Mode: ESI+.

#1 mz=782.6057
(392.3177,999) C24H42NO3+
(391.3831,374)
(764.6666,173)
(390.3127,75) C21H45NO3P+
(393.3381,39)
(364.2846,38)
(641.6559,36)
(419.4000,23)
(418.3629,22)
(294.3127,21)
Call: Tentative composition C45H85NO7P+. Retention 3790 s.

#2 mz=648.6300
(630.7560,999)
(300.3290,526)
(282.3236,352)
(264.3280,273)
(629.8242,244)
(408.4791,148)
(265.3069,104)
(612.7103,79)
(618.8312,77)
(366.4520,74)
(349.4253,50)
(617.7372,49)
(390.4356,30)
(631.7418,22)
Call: Ion formula C42H82NO3+; adduct and structure open. A better scan would help confirm this. Retention 3791 s.

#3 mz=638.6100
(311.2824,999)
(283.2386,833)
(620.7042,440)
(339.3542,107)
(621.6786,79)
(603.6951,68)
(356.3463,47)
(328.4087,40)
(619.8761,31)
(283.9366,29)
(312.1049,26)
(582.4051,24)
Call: Tentative composition C40H80NO4+. A better scan would help confirm this. Retention 3797 s.

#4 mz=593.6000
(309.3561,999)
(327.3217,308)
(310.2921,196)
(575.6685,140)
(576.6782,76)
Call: Ion formula C38H77N2O2+; adduct and structure open. A better scan would help confirm this. Some main peaks are unassigned, so the spectrum may be mixed. Retention 3798 s.

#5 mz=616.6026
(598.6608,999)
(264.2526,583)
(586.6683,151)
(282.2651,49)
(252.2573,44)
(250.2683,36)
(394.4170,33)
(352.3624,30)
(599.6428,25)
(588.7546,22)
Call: Ion formula C41H78NO2+; adduct and structure open. A better scan would help confirm this. Some main peaks are unassigned, so the spectrum may be mixed. Retention 3799 s.

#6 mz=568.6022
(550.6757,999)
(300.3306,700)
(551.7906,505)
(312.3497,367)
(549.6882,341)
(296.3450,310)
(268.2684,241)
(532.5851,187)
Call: Tentative composition C37H78NO2+. Retention 3800 s.

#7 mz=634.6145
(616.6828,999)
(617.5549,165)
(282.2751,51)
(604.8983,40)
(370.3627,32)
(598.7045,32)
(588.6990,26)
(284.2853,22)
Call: Ion formula C41H80NO3+; adduct and structure open. A better scan would help confirm this. Retention 3801 s.

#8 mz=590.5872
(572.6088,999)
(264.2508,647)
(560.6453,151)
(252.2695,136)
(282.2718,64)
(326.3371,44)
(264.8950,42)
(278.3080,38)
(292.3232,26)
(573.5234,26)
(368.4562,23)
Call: Reads as inorganic or metal-containing ion. Retention 3801 s.

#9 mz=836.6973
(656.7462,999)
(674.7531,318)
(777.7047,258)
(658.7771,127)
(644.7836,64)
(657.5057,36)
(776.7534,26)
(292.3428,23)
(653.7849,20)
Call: Ion formula C50H94NO8+; adduct and structure open. A better scan would help confirm this. Some main peaks are unassigned, so the spectrum may be mixed. Retention 3802 s.

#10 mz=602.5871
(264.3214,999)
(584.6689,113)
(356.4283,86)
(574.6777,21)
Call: Tentative composition C40H76NO2+. A better scan would help confirm this. Some main peaks are unassigned, so the spectrum may be mixed. Retention 3804 s.

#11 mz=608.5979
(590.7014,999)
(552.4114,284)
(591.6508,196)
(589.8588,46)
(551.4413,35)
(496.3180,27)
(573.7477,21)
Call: Ion formula C39H78NO3+; adduct and structure open. A better scan would help confirm this. Retention 3805 s.

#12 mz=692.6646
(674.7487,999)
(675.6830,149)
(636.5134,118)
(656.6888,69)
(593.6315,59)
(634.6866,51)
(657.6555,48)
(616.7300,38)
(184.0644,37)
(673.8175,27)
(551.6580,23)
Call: Reads as inorganic or metal-containing ion. Retention 3807 s.

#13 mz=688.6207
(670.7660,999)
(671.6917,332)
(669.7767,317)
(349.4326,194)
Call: Reads as inorganic or metal-containing ion. Retention 3809 s.

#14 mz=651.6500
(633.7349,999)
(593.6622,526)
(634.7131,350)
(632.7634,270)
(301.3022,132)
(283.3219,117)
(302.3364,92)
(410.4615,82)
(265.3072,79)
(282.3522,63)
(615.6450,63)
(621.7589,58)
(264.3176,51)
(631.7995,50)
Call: Reads as inorganic or metal-containing ion. Retention 3812 s.

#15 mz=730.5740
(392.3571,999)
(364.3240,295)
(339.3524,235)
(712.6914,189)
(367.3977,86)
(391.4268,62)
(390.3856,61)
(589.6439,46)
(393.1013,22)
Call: Ion formula C41H81NO7P+; adduct and structure open. Class: Glycerophospholipids. A better scan would help confirm this. Retention 3819 s.

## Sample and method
Organism: Homo sapiens
Acquired on: LTQ Orbitrap Velos
Time: 36 h
Extract: MPLEx chloroform/methanol, lipid phase
Material: primary human airway epithelial cells
Method: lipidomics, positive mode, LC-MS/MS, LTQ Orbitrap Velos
Treatment: mock infection
Dataset: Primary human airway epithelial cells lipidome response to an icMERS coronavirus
